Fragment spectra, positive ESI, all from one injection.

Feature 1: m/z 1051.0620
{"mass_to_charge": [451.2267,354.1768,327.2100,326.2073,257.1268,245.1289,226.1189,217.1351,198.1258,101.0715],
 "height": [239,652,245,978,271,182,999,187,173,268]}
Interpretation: Small ions: 101.0715 C4H9N2O+. RT 278 s.

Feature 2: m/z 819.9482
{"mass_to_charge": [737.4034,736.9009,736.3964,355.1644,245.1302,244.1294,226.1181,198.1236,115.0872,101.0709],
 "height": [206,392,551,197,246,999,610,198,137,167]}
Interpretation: Small ions: 115.0872 C5H11N2O+, 101.0709 C4H9N2O+. RT 281 s.

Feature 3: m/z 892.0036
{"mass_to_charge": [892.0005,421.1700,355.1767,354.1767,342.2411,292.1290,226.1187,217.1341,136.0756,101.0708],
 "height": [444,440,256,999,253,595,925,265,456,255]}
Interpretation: Small ions: 136.0756 C8H10NO+, 101.0708 C4H9N2O+. RT 288 s.

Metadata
Source given for the study: food metagenome
Acquired on: maXis
Method: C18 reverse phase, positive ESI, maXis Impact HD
Material: food
Extract: ethanol-water
Title: GFOP - Food - Plate1-26;28
Tags: Food, Global FoodOmics, GFOP, Beverage
Accession: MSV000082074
